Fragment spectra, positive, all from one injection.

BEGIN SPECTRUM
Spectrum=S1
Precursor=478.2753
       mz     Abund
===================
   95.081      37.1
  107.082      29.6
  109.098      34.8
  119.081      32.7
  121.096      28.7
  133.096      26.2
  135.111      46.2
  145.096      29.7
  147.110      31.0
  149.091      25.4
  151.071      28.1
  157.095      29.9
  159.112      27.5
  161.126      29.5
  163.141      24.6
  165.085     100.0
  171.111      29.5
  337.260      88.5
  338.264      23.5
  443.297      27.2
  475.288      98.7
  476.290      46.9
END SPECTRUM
Losses from the precursor: C2H8NO4P to 337.260. Low-mass fragments fit 145.096 C6H13N2O2+, 135.111 C5H15N2O2+, 133.096 C5H13N2O2+, 121.096 C4H13N2O2+. tR 373 s.

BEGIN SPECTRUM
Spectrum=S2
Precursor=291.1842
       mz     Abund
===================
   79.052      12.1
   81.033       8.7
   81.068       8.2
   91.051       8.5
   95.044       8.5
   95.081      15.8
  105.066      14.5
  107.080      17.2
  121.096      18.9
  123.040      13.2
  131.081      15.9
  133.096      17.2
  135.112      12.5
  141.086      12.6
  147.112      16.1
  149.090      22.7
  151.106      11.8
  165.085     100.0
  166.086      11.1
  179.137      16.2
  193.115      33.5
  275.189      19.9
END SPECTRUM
Low-mass fragments fit 147.112 C6H15N2O2+, 135.112 C5H15N2O2+, 133.096 C5H13N2O2+, 121.096 C4H13N2O2+, 107.080 C3H11N2O2+. tR 382 s.

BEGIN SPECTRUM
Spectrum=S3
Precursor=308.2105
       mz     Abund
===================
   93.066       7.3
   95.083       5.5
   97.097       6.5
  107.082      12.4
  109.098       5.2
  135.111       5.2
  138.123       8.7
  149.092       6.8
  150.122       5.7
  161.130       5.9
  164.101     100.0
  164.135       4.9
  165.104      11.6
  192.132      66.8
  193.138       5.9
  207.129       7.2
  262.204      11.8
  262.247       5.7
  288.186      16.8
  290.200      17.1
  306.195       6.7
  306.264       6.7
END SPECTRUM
Losses from the precursor: H2O to 290.200, CH2O2 to 262.204. tR 376 s.

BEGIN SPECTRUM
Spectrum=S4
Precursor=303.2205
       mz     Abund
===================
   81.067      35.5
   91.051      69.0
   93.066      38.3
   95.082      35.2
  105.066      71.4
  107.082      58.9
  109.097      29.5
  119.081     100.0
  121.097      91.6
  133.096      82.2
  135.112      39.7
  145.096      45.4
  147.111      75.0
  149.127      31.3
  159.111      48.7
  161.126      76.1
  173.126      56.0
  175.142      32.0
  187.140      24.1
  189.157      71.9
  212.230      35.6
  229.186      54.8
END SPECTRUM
Low-mass fragments fit 149.127 C6H17N2O2+. tR 382 s.

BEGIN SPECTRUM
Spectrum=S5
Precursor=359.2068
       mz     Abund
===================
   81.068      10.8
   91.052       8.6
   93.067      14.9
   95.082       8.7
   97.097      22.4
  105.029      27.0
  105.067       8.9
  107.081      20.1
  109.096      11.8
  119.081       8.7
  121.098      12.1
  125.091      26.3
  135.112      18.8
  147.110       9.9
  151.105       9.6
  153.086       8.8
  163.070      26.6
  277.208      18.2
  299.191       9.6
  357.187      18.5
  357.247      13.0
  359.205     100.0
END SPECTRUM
No annotation. tR 379 s.

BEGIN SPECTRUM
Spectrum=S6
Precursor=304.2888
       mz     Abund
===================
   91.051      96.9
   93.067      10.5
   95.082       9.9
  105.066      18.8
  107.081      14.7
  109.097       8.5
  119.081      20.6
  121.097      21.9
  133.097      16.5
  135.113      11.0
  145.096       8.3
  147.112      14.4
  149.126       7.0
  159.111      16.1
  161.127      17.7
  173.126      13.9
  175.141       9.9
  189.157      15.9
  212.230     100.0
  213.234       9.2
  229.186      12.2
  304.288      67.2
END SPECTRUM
No confident match or formula. tR 381 s.

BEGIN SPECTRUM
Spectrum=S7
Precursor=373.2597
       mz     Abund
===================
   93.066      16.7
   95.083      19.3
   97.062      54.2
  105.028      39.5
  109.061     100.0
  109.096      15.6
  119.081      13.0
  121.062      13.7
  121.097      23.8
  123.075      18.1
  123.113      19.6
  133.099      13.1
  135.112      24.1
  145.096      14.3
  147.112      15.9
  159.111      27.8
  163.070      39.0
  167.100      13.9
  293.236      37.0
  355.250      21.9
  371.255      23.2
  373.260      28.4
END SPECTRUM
Losses from the precursor: H2O to 355.250. Low-mass fragments fit 147.112 C6H15N2O2+, 145.096 C6H13N2O2+. tR 393 s.

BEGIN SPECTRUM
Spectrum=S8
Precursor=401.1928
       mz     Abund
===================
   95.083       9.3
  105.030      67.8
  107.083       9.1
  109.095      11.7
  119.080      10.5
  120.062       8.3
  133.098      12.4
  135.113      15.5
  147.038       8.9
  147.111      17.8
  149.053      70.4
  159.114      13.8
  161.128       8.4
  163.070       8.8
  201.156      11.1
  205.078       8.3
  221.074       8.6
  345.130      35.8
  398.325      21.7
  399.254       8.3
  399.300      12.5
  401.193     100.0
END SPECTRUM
Losses from the precursor: C4H8 to 345.130. Low-mass fragments fit 147.111 C6H15N2O2+, 119.080 C4H11N2O2+. tR 378 s.

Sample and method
Organism or sample type: Homo sapiens
MS platform: impact
Extract: methanol-water (1:1)
Clinical group: healthy
Material: feces
Method: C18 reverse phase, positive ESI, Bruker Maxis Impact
Project: SEED Grants - - Fecal
Accession: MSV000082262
